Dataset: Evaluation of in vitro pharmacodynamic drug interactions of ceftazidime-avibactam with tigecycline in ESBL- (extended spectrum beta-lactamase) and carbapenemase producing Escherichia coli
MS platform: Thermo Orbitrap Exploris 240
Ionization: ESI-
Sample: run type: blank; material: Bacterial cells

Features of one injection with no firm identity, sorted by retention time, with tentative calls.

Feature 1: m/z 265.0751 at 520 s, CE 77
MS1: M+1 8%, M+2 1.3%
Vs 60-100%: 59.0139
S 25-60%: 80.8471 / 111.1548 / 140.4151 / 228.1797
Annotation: Ion formula probably C10H17O6S-. A better scan would help confirm this. Some main peaks are unassigned, so the spectrum may be mixed.

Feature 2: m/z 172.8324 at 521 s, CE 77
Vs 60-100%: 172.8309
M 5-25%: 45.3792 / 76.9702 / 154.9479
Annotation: Likely inorganic or metal-containing ion. A better scan would help confirm this. Confidence 0.78.

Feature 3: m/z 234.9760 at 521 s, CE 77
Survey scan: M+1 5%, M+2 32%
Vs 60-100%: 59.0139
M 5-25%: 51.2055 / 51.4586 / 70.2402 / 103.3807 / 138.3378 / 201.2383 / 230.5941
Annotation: Likely inorganic or metal-containing ion. A better scan would help confirm this. Confidence 0.78.

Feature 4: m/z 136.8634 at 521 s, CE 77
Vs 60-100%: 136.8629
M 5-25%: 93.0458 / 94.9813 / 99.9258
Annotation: Likely inorganic or metal-containing ion. A better scan would help confirm this. Confidence 0.78. The spectrum may be mixed.

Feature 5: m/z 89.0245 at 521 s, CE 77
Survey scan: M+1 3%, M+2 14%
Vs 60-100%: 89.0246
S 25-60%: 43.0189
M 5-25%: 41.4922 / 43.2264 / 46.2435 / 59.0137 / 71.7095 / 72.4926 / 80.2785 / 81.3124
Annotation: Composition C3H5O3-; not identified further. Confidence 1.00.
Fragment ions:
- 43.0189 C2H3O- loss of CH2O2
- 59.0137 C2H3O2- loss of CH2O
- 89.0246 C3H5O3- (precursor)

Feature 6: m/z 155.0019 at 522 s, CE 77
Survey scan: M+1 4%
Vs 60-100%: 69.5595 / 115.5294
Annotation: Ion formula probably C3H7O5S-. A better scan would help confirm this. Some main peaks are unassigned, so the spectrum may be mixed.

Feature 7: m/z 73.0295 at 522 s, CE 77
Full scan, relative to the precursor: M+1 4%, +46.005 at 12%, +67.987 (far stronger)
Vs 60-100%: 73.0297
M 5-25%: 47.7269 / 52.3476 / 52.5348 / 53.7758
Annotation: Ion formula probably C3H5O2-. A better scan would help confirm this.

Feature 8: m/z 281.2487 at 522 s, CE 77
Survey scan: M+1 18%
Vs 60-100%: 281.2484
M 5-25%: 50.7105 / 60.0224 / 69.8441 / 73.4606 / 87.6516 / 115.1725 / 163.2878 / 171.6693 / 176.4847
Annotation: Composition C18H33O2-; not identified further. A better scan would help confirm this.
